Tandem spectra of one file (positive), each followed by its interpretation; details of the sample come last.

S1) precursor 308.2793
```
83.086(4)
85.101(46) C6H13+
89.060(100)
99.117(4)
107.070(6) C4H11O3+
133.086(31)
151.097(100) C6H15O4+ (C10H23N lost)
291.253(40) C16H35O4+ (NH3 lost)
```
[M+NH4]+ of C16H34O4; a weak lead is 2-[2-(2-decoxyethoxy)ethoxy]ethanol, CCCCCCCCCCOCCOCCOCCO or something close to it. Elutes at 9.0 min.
Structure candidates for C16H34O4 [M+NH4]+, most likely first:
- 2-[2-(2-decoxyethoxy)ethoxy]ethanol, CCCCCCCCCCOCCOCCOCCO, p=56%
- 2-[2-[2-(8-methylnonoxy)ethoxy]ethoxy]ethanol, CC(C)CCCCCCCOCCOCCOCCO, p=11%
- none of these, p=33%

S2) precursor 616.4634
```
83.086(12) C6H11+
85.101(41) C6H13+
87.044(10) C4H7O2+
89.060(100) C4H9O2+
117.091(6) C6H13O2+
133.086(59) C6H13O3+
140.069(6)
177.112(23) C8H17O4+
178.793(5)
219.139(7) C14H19O2+
229.216(7) C14H29O2+
254.243(6)
323.360(7)
333.957(6)
599.429(7)
```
[M+NH4]+ of C30H62O11; a weak lead is CCCCCCCCCCOCCOCCOCCOCCOCCOCCOCCOCCOCCOCCO or something close to it. Likely class: Organooxygen compounds. Elutes at 9.0 min.
Structure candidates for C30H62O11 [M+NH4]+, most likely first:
- CCCCCCCCCCOCCOCCOCCOCCOCCOCCOCCOCCOCCOCCO, p=60%
- none of these, p=40%

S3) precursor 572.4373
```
83.086(8) C6H11+
85.101(30) C6H13+
87.044(5) C4H7O2+
89.060(100) C4H9O2+
99.117(6) C7H15+
117.091(6) C6H13O2+
123.042(4)
133.086(63) C6H13O3+
177.112(21) C8H17O4+
221.137(5) C10H21O5+
229.215(6)
273.243(7) C16H33O3+
287.981(4)
299.712(4)
407.652(3)
415.257(5)
555.409(9) C28H59O10+ (NH3 lost)
```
[M+NH4]+ of C28H58O10; a weak lead is CCCCCCCCCCOCCOCCOCCOCCOCCOCCOCCOCCOCCO or something close to it. Elutes at 8.9 min.
Structure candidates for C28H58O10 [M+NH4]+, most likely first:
- CCCCCCCCCCOCCOCCOCCOCCOCCOCCOCCOCCOCCO, p=51%
- CC(C)CCCCCCCOCCOCCOCCOCCOCCOCCOCCOCCOCCO, p=4%
- none of these, p=45%

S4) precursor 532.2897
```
81.070(15) C6H9+
83.086(7) C6H11+
85.029(12) C4H5O2+
85.065(30) C5H9O+
93.070(15) C7H9+
97.065(14) C6H9O+
99.044(8) C5H7O2+
103.039(7) C4H7O3+
107.086(8) C8H11+
109.065(18) C7H9O+
111.080(52) C7H11O+
113.059(8) C6H9O2+
123.080(14) C8H11O+
125.096(15) C8H13O+
127.075(13) C7H11O2+
133.101(11) C10H13+
135.080(8) C9H11O+
140.068(7)
141.091(10) C8H13O2+
147.080(100) C10H11O+
149.096(12) C10H13O+
153.091(46) C9H13O2+
161.060(24) C10H9O2+
171.102(67) C9H15O3+
179.070(17) C10H11O3+
189.112(31) C9H17O4+
335.187(8)
353.199(7)
```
Likely formula C29H38O8 ([M+NH4]+, ion C29H42NO8+). Elutes at 9.1 min.

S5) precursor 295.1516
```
90.977(82)
95.085(5) C7H11+
107.085(5) C8H11+ (C6H13NaO5 lost)
109.101(10) C8H13+ (C6H11NaO5 lost)
121.101(4) C9H13+ (C5H11NaO5 lost)
123.042(40) C5H8NaO2+ (C9H16O3 lost)
123.080(10) C8H11O+ (C6H13NaO4 lost)
123.117(3)
135.117(3)
137.058(7) C6H10NaO2+ (C8H14O3 lost)
137.096(3) C9H13O+ (C5H11NaO4 lost)
149.133(13) C11H17+ (C3H7NaO5 lost)
158.964(37)
165.089(3)
177.089(5) C9H14NaO2+ (C5H10O3 lost)
179.068(34) C8H12NaO3+ (C6H12O2 lost)
179.104(5) C9H16NaO2+ (C5H8O3 lost)
181.084(9) C8H14NaO3+ (C6H10O2 lost)
195.099(31) C9H16NaO3+ (C5H8O2 lost)
201.163(3)
207.100(4)
221.115(3)
226.951(9)
235.131(3)
237.110(80) C11H18NaO4+ (C3H6O lost)
237.146(4) C12H22NaO3+ (C2H2O2 lost)
277.215(3)
295.152(100) precursor
```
Best ion formula, uncertain: C14H24NaO5+. Elutes at 9.0 min.

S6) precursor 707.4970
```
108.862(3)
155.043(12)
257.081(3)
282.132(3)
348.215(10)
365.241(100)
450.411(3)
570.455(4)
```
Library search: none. Candidate ion formulas, none certain: C41H68N2NaO6+ (93% of fragment height). Elutes at 9.0 min.

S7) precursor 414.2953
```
81.070(6) C6H9+
83.086(4)
87.055(100) C3H7N2O+
95.086(12) C7H11+
97.065(3)
109.101(8) C8H13+
113.060(3)
113.071(11) C5H9N2O+
115.050(6) C4H7N2O2+
123.116(4)
137.132(4)
141.066(6) C6H9N2O2+
143.081(6) C6H11N2O2+
169.061(5) C7H9N2O3+
170.044(3)
187.071(4)
211.205(19) C14H27O+
297.254(6) C17H33N2O2+ (C4H7NO3 lost)
325.248(16) C18H33N2O3+ (C3H7NO2 lost)
351.263(14) C20H35N2O3+ (CH5NO2 lost)
```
Likely formula C21H39N3O5 ([M+H]+, ion C21H40N3O5+). Elutes at 8.8 min.

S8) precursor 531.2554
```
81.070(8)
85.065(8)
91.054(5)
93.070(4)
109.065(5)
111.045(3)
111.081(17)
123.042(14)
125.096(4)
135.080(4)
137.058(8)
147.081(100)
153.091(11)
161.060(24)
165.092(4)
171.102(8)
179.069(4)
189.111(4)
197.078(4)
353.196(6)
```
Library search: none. Candidate ion formulas, none certain: C27H40NaO9+ (94% of fragment height). Fragments with one fitting formula: 171.102 C9H15O3+, 111.081 C7H11O+, 109.065 C7H9O+, 91.054 C7H7+, 85.065 C5H9O+, 81.070 C6H9+. Elutes at 8.6 min.

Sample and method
Sample origin: Escherichia coli
Acquired on: Q Exactive
Preparation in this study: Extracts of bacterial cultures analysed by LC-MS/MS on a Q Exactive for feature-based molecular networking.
Strain: Nissle
Project: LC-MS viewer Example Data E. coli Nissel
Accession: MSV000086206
